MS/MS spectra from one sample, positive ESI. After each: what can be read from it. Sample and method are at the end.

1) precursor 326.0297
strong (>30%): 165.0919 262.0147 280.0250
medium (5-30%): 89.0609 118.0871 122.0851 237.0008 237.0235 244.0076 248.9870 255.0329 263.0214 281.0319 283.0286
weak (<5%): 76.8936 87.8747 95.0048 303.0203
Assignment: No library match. No confident formula. Neutral losses: CH2O2 to 280.0250, CH2O2 + H2O to 262.0147. Small ions: 118.0871 C5H12NO2+, 89.0609 C4H9O2+. Elutes at 0.7 min.

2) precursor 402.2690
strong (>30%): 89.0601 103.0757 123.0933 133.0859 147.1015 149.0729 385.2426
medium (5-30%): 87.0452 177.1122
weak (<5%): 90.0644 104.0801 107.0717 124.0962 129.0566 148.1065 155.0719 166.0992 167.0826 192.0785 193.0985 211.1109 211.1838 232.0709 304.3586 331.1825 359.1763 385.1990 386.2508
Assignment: [M+NH4]+ of C17H36O9, probably COCCOCCOCCOCCOCCOCCOCCOCCO. Elutes at 3.1 min.
Assigned peaks: 87.0452 C4H7O2+; 89.0601 C4H9O2+; 103.0757 C5H11O2+; 147.1015 C7H15O3+; 177.1122 C8H17O4+; 385.2426 C17H37O9+ (NH3 lost)
Chance of each structure for C17H36O9 [M+NH4]+: COCCOCCOCCOCCOCCOCCOCCOCCO: 0.74; other: 0.26

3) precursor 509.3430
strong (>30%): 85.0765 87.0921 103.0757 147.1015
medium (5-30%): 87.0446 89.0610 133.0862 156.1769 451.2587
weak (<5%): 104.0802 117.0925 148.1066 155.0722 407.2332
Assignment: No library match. Ranked ion formulas (unconfirmed): C24H49N2O9+ (score 0.15, explains 72%). Small ions: 89.0610 C4H9O2+, 87.0921 C4H11N2+, 87.0446 C4H7O2+, 85.0765 C4H9N2+. Elutes at 3.8 min.

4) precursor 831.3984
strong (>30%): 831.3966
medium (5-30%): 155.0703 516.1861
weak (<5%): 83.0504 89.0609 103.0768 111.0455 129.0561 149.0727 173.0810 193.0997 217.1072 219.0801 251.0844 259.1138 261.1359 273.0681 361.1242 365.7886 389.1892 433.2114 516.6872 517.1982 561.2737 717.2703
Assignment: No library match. No confident formula. Small ions: 111.0455 C6H7O2+, 103.0768 C5H11O2+, 89.0609 C4H9O2+. Elutes at 5.3 min.

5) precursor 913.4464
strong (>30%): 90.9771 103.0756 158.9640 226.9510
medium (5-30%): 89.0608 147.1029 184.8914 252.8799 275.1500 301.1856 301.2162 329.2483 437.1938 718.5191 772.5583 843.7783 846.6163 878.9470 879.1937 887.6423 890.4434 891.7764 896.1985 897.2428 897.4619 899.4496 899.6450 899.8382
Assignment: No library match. No confident formula. Small ions: 147.1029 C7H15O3+, 89.0608 C4H9O2+. Elutes at 10.8 min.

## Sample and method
Source: Homo sapiens
Instrument: Q Exactive
Study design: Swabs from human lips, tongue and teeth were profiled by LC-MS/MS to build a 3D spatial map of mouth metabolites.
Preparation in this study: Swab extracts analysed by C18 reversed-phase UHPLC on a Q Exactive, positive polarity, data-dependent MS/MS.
Material: mouth swab
Method: C18 RP-UHPLC, Q Exactive, positive mode
Study: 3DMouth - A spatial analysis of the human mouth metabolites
